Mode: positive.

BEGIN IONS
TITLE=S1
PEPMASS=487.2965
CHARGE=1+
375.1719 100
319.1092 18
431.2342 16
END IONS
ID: [M+H]+ of C29H43O4P; best candidate, uncertain: CC(C)(C)c1cc2c(c(C(C)(C)C)c1)OP(=O)(O)Oc1c(cc(C(C)(C)C)cc1C(C)(C)C)C2. Estimated probability 0.54. Retention 5.7 min.
Candidates for C29H43O4P [M+H]+, with the chance of each: 0.54 CC(C)(C)c1cc2c(c(C(C)(C)C)c1)OP(=O)(O)Oc1c(cc(C(C)(C)C)cc1C(C)(C)C)C2; 0.04 CC(C)(C)c1ccc2c(C(C)(C)C)c1Cc1c(C(C)(C)C)ccc(c1C(C)(C)C)OP(=O)(O)O2; 0.04 COP1(=O)Oc2c(cc(C(C)(C)C)cc2C(C)(C)C)-c2cc(C(C)(C)C)cc(C(C)(C)C)c2O1; 0.04 CC(C)(C)c1cc2c(c(C(C)(C)C)c1)Cc1c(cc(C(C)(C)C)cc1C(C)(C)C)OP(=O)(O)O2; 0.34 something else
Peak assignments: m/z 319.1092 C17H20O4P+; m/z 375.1719 C21H28O4P+; m/z 431.2342 C25H36O4P+

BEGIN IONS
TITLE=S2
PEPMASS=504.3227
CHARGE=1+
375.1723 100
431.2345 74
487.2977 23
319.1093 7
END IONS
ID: Ion formula probably C29H47NO4P+. Estimated probability 0.59. Retention 5.8 min.
Candidates for C29H43O4P [M+NH4]+, with the chance of each: 0.47 CC(C)(C)c1cc2c(c(C(C)(C)C)c1)OP(=O)(O)Oc1c(cc(C(C)(C)C)cc1C(C)(C)C)C2; 0.53 something else
Peak assignments: m/z 319.1093 C17H20O4P+; m/z 375.1723 C21H28O4P+; m/z 431.2345 C25H36O4P+; m/z 487.2977 C29H44O4P+

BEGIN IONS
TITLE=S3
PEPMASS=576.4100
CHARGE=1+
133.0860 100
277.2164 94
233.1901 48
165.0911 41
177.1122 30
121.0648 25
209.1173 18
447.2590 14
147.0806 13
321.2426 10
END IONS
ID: [M+NH4]+ of C30H54O9; best candidate, uncertain: Anapoe-X-114, CC(C)(C)CC(C)(C)c1ccc(OCCOCCOCCOCCOCCOCCOCCOCCO)cc1. Estimated probability 0.61. Retention 5.8 min.
Candidates for C30H54O9 [M+NH4]+, with the chance of each: 0.61 Anapoe-X-114, CC(C)(C)CC(C)(C)c1ccc(OCCOCCOCCOCCOCCOCCOCCOCCO)cc1; 0.39 something else
Peak assignments: m/z 121.0648 C8H9O+; m/z 133.0860 C6H13O3+; m/z 147.0806 C10H11O+; m/z 165.0911 C10H13O2+; m/z 177.1122 C8H17O4+; m/z 209.1173 C12H17O3+; m/z 233.1901 C16H25O+; m/z 277.2164 C18H29O2+; m/z 447.2590 C22H39O9+

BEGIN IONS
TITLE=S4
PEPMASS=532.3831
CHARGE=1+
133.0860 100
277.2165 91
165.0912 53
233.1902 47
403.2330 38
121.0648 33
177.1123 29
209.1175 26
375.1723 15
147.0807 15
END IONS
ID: Likely CC(C)(C)CC(C)(C)c1ccc(OCCOCCOCCOCCOCCOCCOCCO)cc1 (C28H50O8, [M+NH4]+). Estimated probability 0.73. Retention 5.9 min.
Candidates for C28H50O8 [M+NH4]+, with the chance of each: 0.73 CC(C)(C)CC(C)(C)c1ccc(OCCOCCOCCOCCOCCOCCOCCO)cc1; 0.27 something else
Peak assignments: m/z 121.0648 C8H9O+; m/z 147.0807 C10H11O+; m/z 165.0912 C10H13O2+; m/z 209.1175 C12H17O3+; m/z 233.1902 C16H25O+ from *CCOc1ccc(C(C)(C)CC(C)(C)C)cc1; m/z 277.2165 C18H29O2+ from *CCOCCOc1ccc(C(C)(C)CC(C)(C)C)cc1; m/z 403.2330 C20H35O8+ from *c1ccc(OCCOCCOCCOCCOCCOCCOCCO)cc1

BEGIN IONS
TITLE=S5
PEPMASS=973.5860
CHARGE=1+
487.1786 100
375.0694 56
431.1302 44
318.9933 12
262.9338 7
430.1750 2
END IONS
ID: Ion formula probably C58H87O8P2+. This scan alone may not settle the call. Estimated probability 0.82. Retention 6.0 min.
Candidates for C29H43O4P [2M+H]+, with the chance of each: 0.30 CC(C)(C)c1cc2c(c(C(C)(C)C)c1)OP(=O)(O)Oc1c(cc(C(C)(C)C)cc1C(C)(C)C)C2; 0.70 something else
Peak assignments: m/z 487.1786 C26H33O5P2+

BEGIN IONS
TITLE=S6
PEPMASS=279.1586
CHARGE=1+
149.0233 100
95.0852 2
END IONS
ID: [M+H]+ of C16H22O4; a weak lead is Dibutyl phthalate, CCCCOC(=O)c1ccccc1C(=O)OCCCC or something close to it. Class: Benzene and substituted derivatives. Estimated probability 0.52. Retention 6.1 min.
Candidates for C16H22O4 [M+H]+, with the chance of each: 0.52 Dibutyl phthalate, CCCCOC(=O)c1ccccc1C(=O)OCCCC; 0.07 Diisobutyl phthalate, CC(C)COC(=O)c1ccccc1C(=O)OCC(C)C; 0.05 MEHP, CCCCC(CC)COC(=O)c1ccccc1C(=O)O; 0.36 something else
Peak assignments: m/z 149.0233 C8H5O3+

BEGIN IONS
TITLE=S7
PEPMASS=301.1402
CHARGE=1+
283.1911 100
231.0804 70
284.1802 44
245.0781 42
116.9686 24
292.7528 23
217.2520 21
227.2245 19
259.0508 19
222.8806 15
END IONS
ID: Ion formula probably C16H22NaO4+. Retention 6.2 min.

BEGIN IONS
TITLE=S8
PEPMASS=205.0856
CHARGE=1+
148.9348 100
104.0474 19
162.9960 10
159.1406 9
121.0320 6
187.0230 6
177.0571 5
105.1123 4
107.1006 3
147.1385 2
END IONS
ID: Ion formula probably C12H13O3+. This scan alone may not settle the call. Much of the strong signal is not assigned to this ion. Retention 6.2 min.

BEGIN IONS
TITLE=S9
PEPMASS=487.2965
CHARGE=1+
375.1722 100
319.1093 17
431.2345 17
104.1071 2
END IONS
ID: [M+H]+ of C29H43O4P; best candidate, uncertain: CC(C)(C)c1cc2c(c(C(C)(C)C)c1)OP(=O)(O)Oc1c(cc(C(C)(C)C)cc1C(C)(C)C)C2. Estimated probability 0.53. Retention 6.2 min.
Candidates for C29H43O4P [M+H]+, with the chance of each: 0.53 CC(C)(C)c1cc2c(c(C(C)(C)C)c1)OP(=O)(O)Oc1c(cc(C(C)(C)C)cc1C(C)(C)C)C2; 0.04 CC(C)(C)c1ccc2c(C(C)(C)C)c1Cc1c(C(C)(C)C)ccc(c1C(C)(C)C)OP(=O)(O)O2; 0.04 COP1(=O)Oc2c(cc(C(C)(C)C)cc2C(C)(C)C)-c2cc(C(C)(C)C)cc(C(C)(C)C)c2O1; 0.04 CC(C)(C)c1cc2c(c(C(C)(C)C)c1)Cc1c(cc(C(C)(C)C)cc1C(C)(C)C)OP(=O)(O)O2; 0.35 something else
Peak assignments: m/z 319.1093 C17H20O4P+; m/z 375.1722 C21H28O4P+; m/z 431.2345 C25H36O4P+

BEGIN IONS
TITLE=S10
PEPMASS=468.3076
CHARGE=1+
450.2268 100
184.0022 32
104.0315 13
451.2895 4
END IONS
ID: Ion formula probably C22H47NO7P+. This scan alone may not settle the call. Much of the strong signal is not assigned to this ion. Retention 6.3 min.

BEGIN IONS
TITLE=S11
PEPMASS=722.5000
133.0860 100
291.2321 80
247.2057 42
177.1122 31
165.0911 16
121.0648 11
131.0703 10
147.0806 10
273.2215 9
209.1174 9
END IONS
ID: [M+NH4]+ of C37H68O12; a weak lead is CCCCCCCCCc1ccc(OCCOCCOCCOCCOCCOCCOCCOCCOCCOCCOCCO)cc1 or something close to it. Estimated probability 0.53. Retention 6.4 min.
Candidates for C37H68O12 [M+NH4]+, with the chance of each: 0.39 CCCCCCCCCc1ccc(OCCOCCOCCOCCOCCOCCOCCOCCOCCOCCOCCO)cc1; 0.05 CCCCCCC(C)(C)c1ccc(OCCOCCOCCOCCOCCOCCOCCOCCOCCOCCOCCO)cc1; 0.05 CCC(C)CCC(CC)c1ccc(OCCOCCOCCOCCOCCOCCOCCOCCOCCOCCOCCO)cc1; 0.04 CCCCCC(C)(CC)c1ccc(OCCOCCOCCOCCOCCOCCOCCOCCOCCOCCOCCO)cc1; 0.47 something else
Peak assignments: m/z 121.0648 C8H9O+; m/z 131.0703 C6H11O3+; m/z 133.0860 C6H13O3+; m/z 147.0806 C10H11O+; m/z 165.0911 C10H13O2+; m/z 177.1122 C8H17O4+; m/z 209.1174 C12H17O3+; m/z 247.2057 C17H27O+; m/z 273.2215 C19H29O+; m/z 291.2321 C19H31O2+

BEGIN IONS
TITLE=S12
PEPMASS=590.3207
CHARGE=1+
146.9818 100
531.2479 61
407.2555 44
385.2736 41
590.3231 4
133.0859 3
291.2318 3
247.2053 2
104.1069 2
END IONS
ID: Likely the lipid LPC 22:6 (C30H50NO7P, [M+Na]+). Estimated probability 0.76. Retention 6.4 min.
Peak assignments: m/z 146.9818 C2H5NaO4P+; m/z 385.2736 C25H37O3+; m/z 531.2479 C27H41NaO7P+; m/z 590.3231 C30H50NNaO7P+ (precursor)

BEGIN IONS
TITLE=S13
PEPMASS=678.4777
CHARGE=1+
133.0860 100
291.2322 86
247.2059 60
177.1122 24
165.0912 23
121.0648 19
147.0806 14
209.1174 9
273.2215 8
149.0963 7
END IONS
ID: [M+NH4]+ of C35H64O11; a weak lead is CCCCCCCCCc1ccc(OCCOCCOCCOCCOCCOCCOCCOCCOCCOCCO)cc1 or something close to it. Class: Phenol ethers. Estimated probability 0.53. Retention 6.4 min.
Candidates for C35H64O11 [M+NH4]+, with the chance of each: 0.34 CCCCCCCCCc1ccc(OCCOCCOCCOCCOCCOCCOCCOCCOCCOCCO)cc1; 0.06 CC(C)CC(C)CC(C)c1ccc(OCCOCCOCCOCCOCCOCCOCCOCCOCCOCCO)cc1; 0.06 CCC(C)CCC(CC)c1ccc(OCCOCCOCCOCCOCCOCCOCCOCCOCCOCCO)cc1; 0.04 CCCCCCC(C)(C)c1ccc(OCCOCCOCCOCCOCCOCCOCCOCCOCCOCCO)cc1; 0.03 CC(C)CCCCCCc1ccc(OCCOCCOCCOCCOCCOCCOCCOCCOCCOCCO)cc1; 0.47 something else
Peak assignments: m/z 121.0648 C8H9O+; m/z 133.0860 C6H13O3+; m/z 147.0806 C10H11O+; m/z 149.0963 C10H13O+; m/z 165.0912 C10H13O2+; m/z 177.1122 C8H17O4+; m/z 209.1174 C12H17O3+; m/z 247.2059 C17H27O+; m/z 273.2215 C19H29O+; m/z 291.2322 C19H31O2+

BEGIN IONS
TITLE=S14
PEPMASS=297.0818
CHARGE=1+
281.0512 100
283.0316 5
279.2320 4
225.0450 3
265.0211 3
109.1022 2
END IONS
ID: Likely siloxane background ion. Estimated probability 0.95. Retention 6.5 min.

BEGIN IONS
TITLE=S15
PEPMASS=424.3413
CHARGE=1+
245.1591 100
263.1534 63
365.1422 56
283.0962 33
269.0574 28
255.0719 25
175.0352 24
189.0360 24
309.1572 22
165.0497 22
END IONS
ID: Ion formula probably C25H46NO4+. Much of the strong signal is not assigned to this ion. Retention 6.6 min.

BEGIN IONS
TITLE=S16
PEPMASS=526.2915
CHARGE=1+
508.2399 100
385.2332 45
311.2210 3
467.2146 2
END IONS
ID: Ion formula probably C30H36N7O2+. This scan alone may not settle the call. Much of the strong signal is not assigned to this ion. Retention 6.7 min.

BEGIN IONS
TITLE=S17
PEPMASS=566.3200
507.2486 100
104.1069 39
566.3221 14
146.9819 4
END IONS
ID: Likely the lipid LPC 20:4 (C28H50NO7P, [M+Na]+). Estimated probability 0.89. Retention 6.7 min.
Peak assignments: m/z 104.1069 C5H14NO+; m/z 146.9819 C2H5NaO4P+; m/z 507.2486 C25H41NaO7P+; m/z 566.3221 C28H50NNaO7P+ (precursor)

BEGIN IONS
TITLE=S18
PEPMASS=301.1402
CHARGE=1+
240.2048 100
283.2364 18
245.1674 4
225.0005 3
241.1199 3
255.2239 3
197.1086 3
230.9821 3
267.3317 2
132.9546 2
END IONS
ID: Ion formula probably C16H22NaO4+. This scan alone may not settle the call. Much of the strong signal is not assigned to this ion. Retention 6.8 min.

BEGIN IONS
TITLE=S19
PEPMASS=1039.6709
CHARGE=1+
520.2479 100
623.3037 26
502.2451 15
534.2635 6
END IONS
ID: Ion formula probably C52H101N2O14P2+. This scan alone may not settle the call. Much of the strong signal is not assigned to this ion. Retention 6.8 min.

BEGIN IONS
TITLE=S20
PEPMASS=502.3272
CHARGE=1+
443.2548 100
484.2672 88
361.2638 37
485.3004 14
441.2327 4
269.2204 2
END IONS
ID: Ion formula probably C26H49NO6P+. This scan alone may not settle the call. Retention 6.9 min.

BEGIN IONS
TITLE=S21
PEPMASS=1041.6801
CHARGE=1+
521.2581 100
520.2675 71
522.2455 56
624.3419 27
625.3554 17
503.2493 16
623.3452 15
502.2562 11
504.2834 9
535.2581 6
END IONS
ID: Ion formula probably C52H101N2O14P2+. What was isolated is the M+2 isotope of that ion. Retention 6.9 min.

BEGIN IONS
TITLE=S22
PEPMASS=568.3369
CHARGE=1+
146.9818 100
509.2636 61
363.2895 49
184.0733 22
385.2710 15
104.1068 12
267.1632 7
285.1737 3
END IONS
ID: Likely formula C28H52NO7P ([M+Na]+, ion C28H52NNaO7P+). Estimated probability 0.72. Retention 7.0 min.
Peak assignments: m/z 104.1068 C5H14NO+; m/z 146.9818 C2H5NaO4P+; m/z 363.2895 C23H39O3+; m/z 509.2636 C25H43NaO7P+

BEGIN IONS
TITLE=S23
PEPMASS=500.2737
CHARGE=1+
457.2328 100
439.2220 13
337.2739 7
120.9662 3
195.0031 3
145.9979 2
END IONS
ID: Tentatively the lipid LPE 18:2 (C23H44NO7P, [M+Na]+). Estimated probability 0.53. Retention 7.1 min.
Peak assignments: m/z 337.2739 C21H37O3+; m/z 439.2220 C21H37NaO6P+; m/z 457.2328 C21H39NaO7P+

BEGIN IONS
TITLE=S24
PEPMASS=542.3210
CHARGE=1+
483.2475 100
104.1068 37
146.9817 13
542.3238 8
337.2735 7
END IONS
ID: Likely formula C26H50NO7P ([M+Na]+, ion C26H50NNaO7P+). Class: Glycerophospholipids. Estimated probability 0.97. Retention 7.1 min.
Peak assignments: m/z 104.1068 C5H14NO+; m/z 146.9817 C2H5NaO4P+; m/z 337.2735 C21H37O3+; m/z 483.2475 C23H41NaO7P+; m/z 542.3238 C26H50NNaO7P+ (precursor)

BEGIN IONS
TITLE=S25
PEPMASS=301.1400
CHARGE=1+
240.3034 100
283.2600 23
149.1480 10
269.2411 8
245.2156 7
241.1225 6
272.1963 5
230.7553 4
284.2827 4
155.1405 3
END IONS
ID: Ion formula C16H22NaO4+; adduct and structure open. Another ion of the same compound would help confirm this. Much of the strong signal is not assigned to this ion. Retention 7.2 min.

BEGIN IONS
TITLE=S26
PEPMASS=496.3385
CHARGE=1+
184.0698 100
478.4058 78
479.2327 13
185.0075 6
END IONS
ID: Ion formula C24H51NO7P+; adduct and structure open. Retention 7.2 min.

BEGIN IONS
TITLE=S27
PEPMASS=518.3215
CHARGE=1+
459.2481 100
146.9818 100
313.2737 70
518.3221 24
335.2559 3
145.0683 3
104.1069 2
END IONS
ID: Tentatively the lipid LPC 16:0 (C24H50NO7P, [M+Na]+). Estimated probability 0.64. Retention 7.2 min.
Peak assignments: m/z 146.9818 C2H5NaO4P+; m/z 313.2737 C19H37O3+; m/z 459.2481 C21H41NaO7P+; m/z 518.3221 C24H50NNaO7P+ (precursor)

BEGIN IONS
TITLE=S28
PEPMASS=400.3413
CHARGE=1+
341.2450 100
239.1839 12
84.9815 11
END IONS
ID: Ion formula C23H46NO4+; adduct and structure open. Much of the strong signal is not assigned to this ion. Retention 7.2 min.

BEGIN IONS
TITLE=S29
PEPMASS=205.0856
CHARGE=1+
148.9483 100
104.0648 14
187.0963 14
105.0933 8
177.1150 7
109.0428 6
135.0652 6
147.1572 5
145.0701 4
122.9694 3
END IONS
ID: Ion formula probably C12H13O3+. This scan alone may not settle the call. Much of the strong signal is not assigned to this ion. Retention 7.3 min.

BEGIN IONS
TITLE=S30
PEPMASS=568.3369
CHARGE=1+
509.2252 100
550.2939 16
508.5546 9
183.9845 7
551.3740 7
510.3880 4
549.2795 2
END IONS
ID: Ion formula probably C28H52NNaO7P+. This scan alone may not settle the call. Much of the strong signal is not assigned to this ion. Retention 7.4 min.

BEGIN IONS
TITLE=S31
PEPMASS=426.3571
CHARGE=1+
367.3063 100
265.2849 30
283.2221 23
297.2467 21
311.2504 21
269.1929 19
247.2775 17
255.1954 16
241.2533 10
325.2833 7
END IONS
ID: Ion formula probably C25H48NO4+. Retention 7.4 min.

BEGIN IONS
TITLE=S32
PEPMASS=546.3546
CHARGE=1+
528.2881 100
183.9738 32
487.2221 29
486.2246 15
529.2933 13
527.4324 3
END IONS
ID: Ion formula C28H53NO7P+; adduct and structure open. This scan alone may not settle the call. Much of the strong signal is not assigned to this ion. Retention 7.4 min.

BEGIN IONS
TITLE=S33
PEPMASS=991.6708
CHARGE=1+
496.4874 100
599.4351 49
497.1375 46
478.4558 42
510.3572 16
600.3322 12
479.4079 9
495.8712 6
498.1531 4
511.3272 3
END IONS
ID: Ion formula C48H101N2O14P2+; adduct and structure open. This scan alone may not settle the call. Estimated probability 0.94. Retention 7.5 min.
Peak assignments: m/z 479.4079 C30H55O4+; m/z 496.4874 C35H62N+; m/z 510.3572 C32H48NO4+; m/z 599.4351 C30H63O11+

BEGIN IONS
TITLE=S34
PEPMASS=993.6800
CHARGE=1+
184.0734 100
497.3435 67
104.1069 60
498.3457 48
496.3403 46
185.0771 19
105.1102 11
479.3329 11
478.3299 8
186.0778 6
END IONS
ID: Ion formula probably C48H101N2O14P2+. What was isolated is the M+2 isotope of that ion. Estimated probability 0.59. Retention 7.5 min.

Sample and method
Organism: Homo sapiens
Instrument: LTQ Velos ETD
Material: blood plasma
Method: LC-MS/MS lipidomics positive mode
Clinical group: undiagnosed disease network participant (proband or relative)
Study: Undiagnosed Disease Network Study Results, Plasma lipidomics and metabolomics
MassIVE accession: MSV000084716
